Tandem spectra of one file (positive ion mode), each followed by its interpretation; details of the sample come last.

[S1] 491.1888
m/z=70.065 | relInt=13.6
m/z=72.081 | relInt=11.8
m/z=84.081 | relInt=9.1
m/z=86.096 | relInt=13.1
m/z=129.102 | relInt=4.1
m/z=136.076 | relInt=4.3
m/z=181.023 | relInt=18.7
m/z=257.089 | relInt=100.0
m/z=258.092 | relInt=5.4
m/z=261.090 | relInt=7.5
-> Tentative composition C24H28N4NaO6+. Retention time: 173 s.
Assigned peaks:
  70.065 C4H8N+
  72.081 C4H10N+
  84.081 C5H10N+
  86.096 C5H12N+
  129.102 C6H13N2O+
  136.076 C8H10NO+
  181.023 C7H5N2O4+
  257.089 C12H14N2NaO3+

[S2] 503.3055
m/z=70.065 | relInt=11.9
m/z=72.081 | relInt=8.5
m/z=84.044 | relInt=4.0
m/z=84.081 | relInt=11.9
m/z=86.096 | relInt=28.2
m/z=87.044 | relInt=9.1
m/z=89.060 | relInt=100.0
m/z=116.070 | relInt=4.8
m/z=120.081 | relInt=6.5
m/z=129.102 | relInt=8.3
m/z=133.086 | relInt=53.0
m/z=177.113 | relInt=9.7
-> Fragments with one fitting formula: 133.086 C6H13O3+, 120.081 C8H10N+, 89.060 C4H9O2+, 87.044 C4H7O2+, 86.096 C5H12N+, 84.081 C5H10N+, 72.081 C4H10N+, 70.065 C4H8N+. Often a marker: 133.086 (polyethylene glycol unit), 89.060 (polyethylene glycol unit), 86.096 (leucine or isoleucine immonium); isomers are possible. Formula: undetermined. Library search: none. Retention time: 174 s.

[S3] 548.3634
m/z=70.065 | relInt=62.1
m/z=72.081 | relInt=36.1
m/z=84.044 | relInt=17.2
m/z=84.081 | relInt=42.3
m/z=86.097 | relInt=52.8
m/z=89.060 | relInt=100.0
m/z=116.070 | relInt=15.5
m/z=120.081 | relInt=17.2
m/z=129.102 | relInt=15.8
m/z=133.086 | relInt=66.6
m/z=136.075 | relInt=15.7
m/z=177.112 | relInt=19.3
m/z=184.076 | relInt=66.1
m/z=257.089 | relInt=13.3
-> Fragments with one fitting formula: 133.086 C6H13O3+, 129.102 C6H13N2O+, 120.081 C8H10N+, 116.070 C5H10NO2+, 89.060 C4H9O2+, 86.097 C5H12N+, 84.081 C5H10N+, 84.044 C4H6NO+, 72.081 C4H10N+, 70.065 C4H8N+. Often a marker: 133.086 (polyethylene glycol unit), 120.081 (phenylalanine immonium), 89.060 (polyethylene glycol unit); isomers are possible. Formula: undetermined. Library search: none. Retention time: 174 s.

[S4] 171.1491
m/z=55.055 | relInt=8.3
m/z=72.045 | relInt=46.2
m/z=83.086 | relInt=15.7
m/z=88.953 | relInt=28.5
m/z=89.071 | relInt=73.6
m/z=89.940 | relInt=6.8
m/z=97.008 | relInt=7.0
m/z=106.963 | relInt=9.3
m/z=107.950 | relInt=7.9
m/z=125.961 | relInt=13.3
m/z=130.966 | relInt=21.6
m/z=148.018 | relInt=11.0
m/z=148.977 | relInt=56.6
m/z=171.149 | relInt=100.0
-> Composition C9H19N2O+; not identified further. Retention time: 176 s.

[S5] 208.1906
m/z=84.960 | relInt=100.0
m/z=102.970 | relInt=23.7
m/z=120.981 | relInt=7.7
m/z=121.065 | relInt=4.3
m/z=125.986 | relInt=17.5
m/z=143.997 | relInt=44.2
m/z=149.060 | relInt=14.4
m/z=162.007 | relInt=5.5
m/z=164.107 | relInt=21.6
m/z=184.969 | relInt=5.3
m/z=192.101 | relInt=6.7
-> Tentative composition C10H26NO3+. The call may need more than this one scan. Much of the strong signal is not assigned to this ion. Retention time: 176 s.

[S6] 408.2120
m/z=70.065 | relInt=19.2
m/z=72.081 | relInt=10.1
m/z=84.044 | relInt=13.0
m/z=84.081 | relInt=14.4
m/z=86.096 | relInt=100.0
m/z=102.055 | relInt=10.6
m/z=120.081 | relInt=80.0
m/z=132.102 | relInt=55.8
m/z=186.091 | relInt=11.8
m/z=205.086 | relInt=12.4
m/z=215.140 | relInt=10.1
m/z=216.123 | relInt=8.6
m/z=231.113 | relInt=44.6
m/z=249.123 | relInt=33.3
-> [M+H]+ of C20H29N3O6; a weak lead is Glu-Ile-Phe, CCC(C)C(NC(=O)C(N)CCC(=O)O)C(=O)NC(Cc1ccccc1)C(=O)O or something close to it. Likely class: Polypeptides. Retention time: 177 s.
Assigned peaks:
  70.065 C4H8N+
  72.081 C4H10N+
  84.044 C4H6NO+
  84.081 C5H10N+
  86.096 C5H12N+
  102.055 C4H8NO2+
  120.081 C8H10N+
  132.102 C6H14NO2+
  186.091 C12H12NO+
  205.086 C12H13O3+
  215.140 C10H19N2O3+ loss of C10H11NO3
  216.123 C10H18NO4+ loss of C10H12N2O2
  231.113 C13H15N2O2+ loss of C7H15NO4
  249.123 C13H17N2O3+ loss of C7H13NO3
Possible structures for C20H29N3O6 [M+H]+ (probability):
  0.10 Glu-Phe-Ile, CCC(C)C(NC(=O)C(Cc1ccccc1)NC(=O)C(N)CCC(=O)O)C(=O)O
  0.07 Glu-Ile-Phe, CCC(C)C(NC(=O)C(N)CCC(=O)O)C(=O)NC(Cc1ccccc1)C(=O)O
  0.83 something else

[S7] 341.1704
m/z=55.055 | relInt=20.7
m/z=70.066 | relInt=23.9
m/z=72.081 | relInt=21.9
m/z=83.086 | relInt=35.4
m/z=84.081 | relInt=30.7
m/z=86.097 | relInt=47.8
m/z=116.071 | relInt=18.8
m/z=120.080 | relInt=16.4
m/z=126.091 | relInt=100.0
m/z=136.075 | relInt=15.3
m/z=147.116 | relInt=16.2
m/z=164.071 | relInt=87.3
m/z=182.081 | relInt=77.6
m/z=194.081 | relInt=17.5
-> Tentative composition C16H25N2O6+. The call may need more than this one scan. Retention time: 177 s.
Assigned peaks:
  55.055 C4H7+
  70.066 C4H8N+
  72.081 C4H10N+
  83.086 C6H11+
  84.081 C5H10N+
  86.097 C5H12N+
  116.071 C5H10NO2+
  120.080 C8H10N+
  126.091 C7H12NO+
  136.075 C8H10NO+
  147.116 C11H15+ loss of C5H10N2O6
  164.071 C9H10NO2+ loss of C7H15NO4
  182.081 C9H12NO3+ loss of C7H13NO3
  194.081 C10H12NO3+ loss of C6H13NO3

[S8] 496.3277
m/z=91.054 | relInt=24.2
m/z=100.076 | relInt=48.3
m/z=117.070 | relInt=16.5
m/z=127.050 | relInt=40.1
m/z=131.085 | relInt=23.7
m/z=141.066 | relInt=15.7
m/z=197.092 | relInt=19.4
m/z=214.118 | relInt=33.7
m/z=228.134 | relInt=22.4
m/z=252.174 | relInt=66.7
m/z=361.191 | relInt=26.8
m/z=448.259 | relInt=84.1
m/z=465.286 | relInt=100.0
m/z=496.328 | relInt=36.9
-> [M+H]+ of C28H41N5O3; best candidate, uncertain: CNC(=O)NC(CCN1CCOCC1)C(=O)NC(CCC(N)Cc1ccccc1)Cc1ccccc1. Likely class: Carboxylic acids and derivatives. Retention time: 177 s.
Assigned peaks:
  91.054 C7H7+
  100.076 C5H10NO+
  117.070 C9H9+
  127.050 C5H7N2O2+
  131.085 C10H11+
  141.066 C6H9N2O2+
  197.092 C9H13N2O3+
  214.118 C9H16N3O3+
  228.134 C10H18N3O3+
  252.174 C18H22N+
  465.286 C27H37N4O3+ loss of CH5N
  496.328 precursor
Possible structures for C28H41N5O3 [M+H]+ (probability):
  0.62 CNC(=O)NC(CCN1CCOCC1)C(=O)NC(CCC(N)Cc1ccccc1)Cc1ccccc1
  0.38 something else

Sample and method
Sample origin: Homo sapiens
MS platform: Q Exactive
Run details: method: C18 RP UHPLC positive, Q Exactive; material: stool; treatment: stored dry (no buffer)
Title: Neurogerm Core buffer-stored samples.
